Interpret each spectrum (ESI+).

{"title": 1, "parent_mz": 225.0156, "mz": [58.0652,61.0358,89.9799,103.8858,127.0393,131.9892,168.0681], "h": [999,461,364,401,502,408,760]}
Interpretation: Tentative composition C6H10O7P+. Another ion of the same compound would help confirm this. Much of the strong signal is not assigned to this ion. The spectrum may be mixed. Elutes at 867 s. Collision energy 50.

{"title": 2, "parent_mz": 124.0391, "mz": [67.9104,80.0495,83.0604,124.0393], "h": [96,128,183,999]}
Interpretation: Tentative composition C6H6NO2+. May be an in-source fragment. Elutes at 868 s. Collision energy 50.

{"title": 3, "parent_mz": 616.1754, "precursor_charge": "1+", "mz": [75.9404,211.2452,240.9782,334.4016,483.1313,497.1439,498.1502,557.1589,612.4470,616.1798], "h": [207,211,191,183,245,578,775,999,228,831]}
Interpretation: Tentative formulas, best first: C35H29F3NO4S+ (score 0.26, explains 66%). Elutes at 875 s. Collision energy 50.

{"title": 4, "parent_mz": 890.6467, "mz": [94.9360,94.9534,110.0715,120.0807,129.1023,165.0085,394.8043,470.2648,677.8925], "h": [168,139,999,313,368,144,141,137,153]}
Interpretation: No confident match or formula. The spectrum may be mixed. Elutes at 880 s. Collision energy 50.

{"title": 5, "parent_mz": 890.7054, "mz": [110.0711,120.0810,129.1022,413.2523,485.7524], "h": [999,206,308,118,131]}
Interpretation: Unknown. The spectrum may be mixed. Elutes at 889 s. Collision energy 50.

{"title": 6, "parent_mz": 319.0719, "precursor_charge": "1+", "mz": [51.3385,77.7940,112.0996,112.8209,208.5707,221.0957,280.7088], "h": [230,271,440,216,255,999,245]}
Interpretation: Likely formula C8H19N2O7PS ([M+H]+, ion C8H20N2O7PS+). Class: Organic phosphoric acids and derivatives. A better scan would help confirm this. Confidence 0.90. Elutes at 892 s. Collision energy 50.
Structure candidates for C8H19N2O7PS [M+H]+, most likely first: 19% O=P(O)(O)OCCN1CCN(CCS(=O)(=O)O)CC1 (in silico) | 81% something else

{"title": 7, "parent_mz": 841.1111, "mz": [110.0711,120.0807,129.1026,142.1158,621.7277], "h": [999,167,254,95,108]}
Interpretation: No annotation. The spectrum may be mixed. Elutes at 900 s. Collision energy 50.

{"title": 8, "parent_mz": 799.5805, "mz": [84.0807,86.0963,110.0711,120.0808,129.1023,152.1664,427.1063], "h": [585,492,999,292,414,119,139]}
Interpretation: No annotation. The spectrum may be mixed. Elutes at 910 s. Collision energy 50.

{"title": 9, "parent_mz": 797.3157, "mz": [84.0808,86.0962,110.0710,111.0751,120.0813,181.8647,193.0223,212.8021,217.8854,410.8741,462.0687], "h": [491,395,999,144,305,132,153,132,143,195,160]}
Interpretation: Not annotated. The spectrum may be mixed. Elutes at 916 s. Collision energy 50.

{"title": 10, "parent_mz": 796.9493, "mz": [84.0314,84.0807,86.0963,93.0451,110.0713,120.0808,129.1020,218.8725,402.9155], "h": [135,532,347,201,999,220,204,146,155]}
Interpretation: Unassigned. The spectrum may be mixed. Elutes at 919 s. Collision energy 50.

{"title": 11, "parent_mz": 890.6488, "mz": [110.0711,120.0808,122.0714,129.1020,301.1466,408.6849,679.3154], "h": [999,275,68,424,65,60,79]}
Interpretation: No annotation. The spectrum may be mixed. Elutes at 920 s. Collision energy 50.

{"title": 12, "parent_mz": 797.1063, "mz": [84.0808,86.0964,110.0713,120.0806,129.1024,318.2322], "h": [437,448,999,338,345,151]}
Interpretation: No annotation. Elutes at 924 s. Collision energy 50.

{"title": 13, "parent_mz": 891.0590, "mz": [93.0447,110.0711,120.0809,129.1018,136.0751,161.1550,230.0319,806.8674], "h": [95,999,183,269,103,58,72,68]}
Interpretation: No annotation. The spectrum may be mixed. Elutes at 925 s. Collision energy 50.

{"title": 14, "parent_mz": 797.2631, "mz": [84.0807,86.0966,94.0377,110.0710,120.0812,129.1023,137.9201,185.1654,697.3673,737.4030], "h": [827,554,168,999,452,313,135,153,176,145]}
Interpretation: No confident match or formula. The spectrum may be mixed. Elutes at 925 s. Collision energy 50.

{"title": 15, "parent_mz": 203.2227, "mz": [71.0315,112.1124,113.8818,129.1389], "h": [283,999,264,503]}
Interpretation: The ion is C10H27N4+. Much of the strong signal is not assigned to this ion. Elutes at 946 s. Collision energy 50.

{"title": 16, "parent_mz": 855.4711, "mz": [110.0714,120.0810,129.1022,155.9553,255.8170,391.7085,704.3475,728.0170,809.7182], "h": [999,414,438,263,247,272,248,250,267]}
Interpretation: No annotation. The spectrum may be mixed. Elutes at 948 s. Collision energy 50.

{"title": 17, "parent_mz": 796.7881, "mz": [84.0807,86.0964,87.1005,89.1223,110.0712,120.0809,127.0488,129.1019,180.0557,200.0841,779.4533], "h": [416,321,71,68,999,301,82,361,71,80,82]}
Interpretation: Unassigned. The spectrum may be mixed. Elutes at 951 s. Collision energy 50.

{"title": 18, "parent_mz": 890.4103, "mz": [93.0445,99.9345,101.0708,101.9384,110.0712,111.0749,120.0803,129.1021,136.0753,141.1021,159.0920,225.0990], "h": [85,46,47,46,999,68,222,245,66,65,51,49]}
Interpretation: No confident match or formula. The spectrum may be mixed. Elutes at 959 s. Collision energy 50.

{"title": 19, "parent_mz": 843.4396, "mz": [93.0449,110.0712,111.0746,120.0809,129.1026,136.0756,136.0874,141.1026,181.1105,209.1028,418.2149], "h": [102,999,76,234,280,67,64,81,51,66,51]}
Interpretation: Not annotated. The spectrum may be mixed. Elutes at 967 s. Collision energy 50.

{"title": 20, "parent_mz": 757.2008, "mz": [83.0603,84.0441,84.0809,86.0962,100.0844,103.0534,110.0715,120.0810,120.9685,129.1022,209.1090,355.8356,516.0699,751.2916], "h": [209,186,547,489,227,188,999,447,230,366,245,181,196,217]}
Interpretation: Tentative formulas, best first: C23H42N4O22P+ (score 0.33, explains 77%). The spectrum may be mixed. Elutes at 973 s. Collision energy 50.

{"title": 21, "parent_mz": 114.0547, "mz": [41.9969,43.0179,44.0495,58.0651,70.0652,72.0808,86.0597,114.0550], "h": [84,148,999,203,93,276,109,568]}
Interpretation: The ion is C5H8NO2+. Confidence 1.00. The spectrum may be mixed. Elutes at 973 s. Collision energy 50.
Structure candidates, most likely first: 27% N-acetylalanine, CC(=O)NC(C)C(=O)O as [M+H-H2O]+ | 4% 1-methylpyrrole-2,4-diol, Cn1cc(O)cc1O as [M+H]+ | 69% something else

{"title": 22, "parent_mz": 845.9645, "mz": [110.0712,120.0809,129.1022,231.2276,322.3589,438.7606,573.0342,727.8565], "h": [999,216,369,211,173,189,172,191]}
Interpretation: Unknown. The spectrum may be mixed. Elutes at 975 s. Collision energy 50.

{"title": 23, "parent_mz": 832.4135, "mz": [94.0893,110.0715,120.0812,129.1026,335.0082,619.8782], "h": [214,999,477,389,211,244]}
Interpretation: Not annotated. The spectrum may be mixed. Elutes at 985 s. Collision energy 50.

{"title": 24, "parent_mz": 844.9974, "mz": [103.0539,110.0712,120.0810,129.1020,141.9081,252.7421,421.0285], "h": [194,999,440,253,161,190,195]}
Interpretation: Not annotated. The spectrum may be mixed. Elutes at 988 s. Collision energy 50.

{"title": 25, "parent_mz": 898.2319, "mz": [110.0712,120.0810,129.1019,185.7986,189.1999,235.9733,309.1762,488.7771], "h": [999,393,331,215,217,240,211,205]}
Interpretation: Unknown. Elutes at 990 s. Collision energy 50.

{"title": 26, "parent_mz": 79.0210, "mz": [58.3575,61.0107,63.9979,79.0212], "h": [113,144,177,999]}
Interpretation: Likely Dimethyl sulfoxide, C[S+](C)[O-] (C2H6OS, [M+H]+). Confidence 0.89. Elutes at 994 s. Collision energy 50.
Structure candidates for C2H6OS [M+H]+, most likely first: 89% Dimethyl sulfoxide, C[S+](C)[O-] | 11% something else

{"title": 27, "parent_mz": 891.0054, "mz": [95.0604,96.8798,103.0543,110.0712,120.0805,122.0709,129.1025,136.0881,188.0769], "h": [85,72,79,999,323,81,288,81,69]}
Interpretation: No annotation. The spectrum may be mixed. Elutes at 1000 s. Collision energy 50.

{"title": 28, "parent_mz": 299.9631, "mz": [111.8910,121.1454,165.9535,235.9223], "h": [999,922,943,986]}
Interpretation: Likely inorganic or metal-containing ion. Confidence 0.65. Elutes at 1001 s. Collision energy 50.

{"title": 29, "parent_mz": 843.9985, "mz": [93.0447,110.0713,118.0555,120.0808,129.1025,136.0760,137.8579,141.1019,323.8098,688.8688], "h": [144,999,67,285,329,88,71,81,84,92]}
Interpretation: Not annotated. The spectrum may be mixed. Elutes at 1004 s. Collision energy 50.

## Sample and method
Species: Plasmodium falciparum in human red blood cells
Mass spectrometer: Thermo Orbitrap Exploris 240
Material: red blood cells
Time: 8 h
Strain: PfD7-GFP
Health: infected
Dose: 41 µM
This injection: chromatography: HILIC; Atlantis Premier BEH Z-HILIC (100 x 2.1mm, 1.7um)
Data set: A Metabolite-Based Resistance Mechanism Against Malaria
